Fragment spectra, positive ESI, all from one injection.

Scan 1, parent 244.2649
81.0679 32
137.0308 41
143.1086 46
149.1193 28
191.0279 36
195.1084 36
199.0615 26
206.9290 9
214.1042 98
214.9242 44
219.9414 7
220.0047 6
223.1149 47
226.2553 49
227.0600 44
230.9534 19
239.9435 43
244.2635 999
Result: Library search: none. No confident formula. Losses from the precursor: H2O to 226.2553. Retention time: 300 s.

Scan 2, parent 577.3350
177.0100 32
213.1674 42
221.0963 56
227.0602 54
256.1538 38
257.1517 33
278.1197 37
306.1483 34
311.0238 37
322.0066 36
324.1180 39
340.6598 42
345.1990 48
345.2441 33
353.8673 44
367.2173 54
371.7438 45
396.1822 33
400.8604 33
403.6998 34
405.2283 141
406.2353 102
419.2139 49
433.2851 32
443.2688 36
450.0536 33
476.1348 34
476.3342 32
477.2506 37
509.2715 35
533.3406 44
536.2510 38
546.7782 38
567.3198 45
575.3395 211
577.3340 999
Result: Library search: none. No confident formula. Losses from the precursor: CO2 to 533.3406, C5H8 to 509.2715. Retention time: 383 s.

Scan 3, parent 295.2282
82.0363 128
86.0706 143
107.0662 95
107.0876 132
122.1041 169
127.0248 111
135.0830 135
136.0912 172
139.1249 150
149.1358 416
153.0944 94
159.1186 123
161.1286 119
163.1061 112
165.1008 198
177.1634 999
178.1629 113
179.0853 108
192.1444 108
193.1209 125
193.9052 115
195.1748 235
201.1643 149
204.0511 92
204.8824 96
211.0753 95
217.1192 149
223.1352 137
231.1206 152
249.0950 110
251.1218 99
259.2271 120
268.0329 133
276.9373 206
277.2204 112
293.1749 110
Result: Ion formula probably C18H31O3+. Much of the strong signal is not assigned to this ion. Retention time: 291 s.

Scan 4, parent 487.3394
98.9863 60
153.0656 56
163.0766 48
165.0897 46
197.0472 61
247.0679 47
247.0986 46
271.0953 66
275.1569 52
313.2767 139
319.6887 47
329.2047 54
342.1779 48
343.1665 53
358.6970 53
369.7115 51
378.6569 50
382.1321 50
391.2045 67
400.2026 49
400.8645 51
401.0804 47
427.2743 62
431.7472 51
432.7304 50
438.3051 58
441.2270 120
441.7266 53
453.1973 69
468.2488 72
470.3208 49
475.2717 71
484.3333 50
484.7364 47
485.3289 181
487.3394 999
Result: Ion formula probably C30H47O5+. This scan alone may not settle the call. Retention time: 371 s.

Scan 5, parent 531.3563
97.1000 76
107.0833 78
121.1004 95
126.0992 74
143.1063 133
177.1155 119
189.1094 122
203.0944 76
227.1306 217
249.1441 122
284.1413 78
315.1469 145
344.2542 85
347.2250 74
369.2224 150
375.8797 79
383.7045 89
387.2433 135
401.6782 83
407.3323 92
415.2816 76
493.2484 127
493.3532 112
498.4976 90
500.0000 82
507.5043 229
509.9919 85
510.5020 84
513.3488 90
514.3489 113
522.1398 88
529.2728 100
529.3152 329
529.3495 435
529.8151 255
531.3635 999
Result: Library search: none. No confident formula. Losses from the precursor: H2O to 513.3488. Small ions: 97.1000 C7H13+. Retention time: 379 s.

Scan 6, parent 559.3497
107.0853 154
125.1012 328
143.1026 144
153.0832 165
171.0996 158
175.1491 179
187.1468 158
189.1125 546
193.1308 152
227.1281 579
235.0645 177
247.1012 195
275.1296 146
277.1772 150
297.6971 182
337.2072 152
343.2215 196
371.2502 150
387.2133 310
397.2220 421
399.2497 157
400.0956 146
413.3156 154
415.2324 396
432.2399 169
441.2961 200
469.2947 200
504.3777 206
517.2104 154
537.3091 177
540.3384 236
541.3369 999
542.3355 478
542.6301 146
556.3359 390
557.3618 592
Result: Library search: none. No confident formula. Losses from the precursor: H2O to 541.3369. Retention time: 379 s.

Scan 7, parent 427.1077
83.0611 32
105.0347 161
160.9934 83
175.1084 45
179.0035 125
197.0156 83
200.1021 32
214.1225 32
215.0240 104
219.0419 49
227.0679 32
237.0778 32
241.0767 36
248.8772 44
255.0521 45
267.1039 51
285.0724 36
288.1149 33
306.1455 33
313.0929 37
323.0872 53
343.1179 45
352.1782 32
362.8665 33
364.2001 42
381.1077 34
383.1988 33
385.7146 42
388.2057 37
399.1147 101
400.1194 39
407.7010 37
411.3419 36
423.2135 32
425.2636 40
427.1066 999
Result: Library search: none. No confident formula. Losses from the precursor: CO to 399.1147. Small ions: 83.0611 C4H7N2+. Retention time: 365 s.

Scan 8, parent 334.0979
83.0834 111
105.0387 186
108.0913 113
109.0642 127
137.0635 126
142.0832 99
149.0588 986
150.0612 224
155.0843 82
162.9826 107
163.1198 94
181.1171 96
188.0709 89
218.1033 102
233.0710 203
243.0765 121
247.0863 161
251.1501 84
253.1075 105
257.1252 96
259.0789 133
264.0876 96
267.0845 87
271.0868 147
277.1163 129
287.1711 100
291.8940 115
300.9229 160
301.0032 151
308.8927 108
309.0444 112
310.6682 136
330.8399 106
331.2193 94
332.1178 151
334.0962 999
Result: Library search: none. No confident formula. Retention time: 327 s.

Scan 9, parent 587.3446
125.0968 171 C8H13O+
171.1041 160
184.0703 62
189.1148 151
227.0966 57
227.1292 651 C12H19O4+
228.1312 226
229.1397 71
263.1594 106
277.0621 65
297.1976 57
306.2075 55
331.1503 56
381.2213 121
397.2202 265 C21H33O7+
398.2239 118
399.2375 999 C21H35O7+
400.2314 119
402.2502 73
415.2311 479 C21H35O8+
416.2404 191
429.2444 68 C22H37O8+
456.1656 74
466.6701 56
481.4826 58
497.8514 62
511.2575 56
551.3169 139 C30H47O9+ (loss of 2 H2O)
566.7730 118
569.3313 955 C30H49O10+ (loss of H2O)
570.3328 197
571.3274 103
584.3429 64
585.2574 92
585.3464 148
585.3739 138
Result: Ion formula probably C30H51O11+. Retention time: 335 s.

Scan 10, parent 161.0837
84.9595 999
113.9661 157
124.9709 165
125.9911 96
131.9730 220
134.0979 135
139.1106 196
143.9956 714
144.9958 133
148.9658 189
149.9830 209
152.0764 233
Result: Reads as calcium adduct ion (CaC6H17O2+). Retention time: 283 s.

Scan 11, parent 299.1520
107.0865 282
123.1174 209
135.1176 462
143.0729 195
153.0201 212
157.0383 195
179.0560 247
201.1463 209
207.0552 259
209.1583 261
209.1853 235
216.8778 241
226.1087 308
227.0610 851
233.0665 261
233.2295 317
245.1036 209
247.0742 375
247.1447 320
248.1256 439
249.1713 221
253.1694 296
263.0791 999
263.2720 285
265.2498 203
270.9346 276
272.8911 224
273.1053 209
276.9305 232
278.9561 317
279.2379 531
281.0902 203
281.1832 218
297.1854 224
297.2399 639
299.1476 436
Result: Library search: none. No confident formula. Losses from the precursor: C6H8O6 to 123.1174. Small ions: 135.1176 C10H15+, 123.1174 C9H15+, 107.0865 C8H11+. Retention time: 380 s.

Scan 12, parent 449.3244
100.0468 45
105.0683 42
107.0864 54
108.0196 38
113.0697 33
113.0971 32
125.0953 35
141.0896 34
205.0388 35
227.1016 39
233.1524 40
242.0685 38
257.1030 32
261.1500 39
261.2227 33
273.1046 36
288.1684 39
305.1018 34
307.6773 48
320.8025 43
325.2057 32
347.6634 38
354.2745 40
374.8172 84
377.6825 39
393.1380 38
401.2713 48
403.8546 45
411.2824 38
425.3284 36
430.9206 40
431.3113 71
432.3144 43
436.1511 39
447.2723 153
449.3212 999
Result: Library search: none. No confident formula. Losses from the precursor: H2O to 431.3113. Small ions: 107.0864 C8H11+. Retention time: 334 s.

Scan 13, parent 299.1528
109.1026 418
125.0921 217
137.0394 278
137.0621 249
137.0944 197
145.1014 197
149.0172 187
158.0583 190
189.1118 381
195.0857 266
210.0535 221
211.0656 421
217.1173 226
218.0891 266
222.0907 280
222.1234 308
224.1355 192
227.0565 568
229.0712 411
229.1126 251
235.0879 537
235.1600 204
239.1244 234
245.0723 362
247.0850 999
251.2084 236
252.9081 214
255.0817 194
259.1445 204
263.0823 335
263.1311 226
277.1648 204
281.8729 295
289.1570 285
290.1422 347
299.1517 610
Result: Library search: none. No confident formula. Losses from the precursor: 2 H2O to 263.1311. Small ions: 109.1026 C8H13+. Retention time: 331 s.

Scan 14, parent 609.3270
93.0680 20
144.1055 25
149.1329 28 C11H17+
163.0728 20 C8H12NaO2+
163.1143 31
170.0876 20
193.1218 32
195.0983 66 C9H16NaO3+
211.0951 56
225.1313 21 C9H21O6+
251.1234 45 C12H20NaO4+
299.0665 24
359.1212 20
359.6721 21
361.0658 20
393.0247 22
397.2263 20 C21H33O7+
401.7097 19
415.2018 24
421.2177 137
422.2143 23
434.8214 18
437.2066 53 C19H33O11+
439.2337 24
453.2961 21
465.2338 18
500.3346 26
555.2662 24
563.3596 18
566.7745 22
606.3196 25
606.8313 19
607.3087 53
607.3636 43
607.3964 38
609.3259 999 precursor
Result: Ion formula probably C30H50NaO11+. Retention time: 335 s.

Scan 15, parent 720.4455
101.0584 94 C5H9O2+
184.0731 975 C5H15NO4P+
189.1288 143 C13H17O+
210.1531 86
217.1138 90
224.1387 92 C9H23NO3P+
227.0619 97
227.1300 94 C12H19O4+
236.1274 82 C13H18NO3+
249.0597 88 C9H13O8+
265.1520 89
281.1169 127
291.1465 86
316.1841 97
371.2120 83
377.2658 84 C23H37O4+
388.2389 88
391.2090 96
418.2350 115 C20H37NO6P+
460.3282 100 C24H46NO7+
467.3452 133
477.3209 93 C28H45O6+
494.1923 91
500.3246 125 C26H46NO8+
531.3330 123 C24H52O10P+
533.3575 96 C28H54O7P+
549.3529 98 C28H54O8P+
564.7954 94
639.3273 124
702.4142 128
717.4568 270
717.7946 99
718.3706 123
718.4196 325
718.4832 88
720.4374 999 precursor
Result: Tentatively the lipid PC 28:3;O3 (C36H66NO11P, [M+H]+). Retention time: 392 s.

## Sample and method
MS platform: maXis
This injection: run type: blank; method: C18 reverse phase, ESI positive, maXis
Project: Shiseido skin samples
Repository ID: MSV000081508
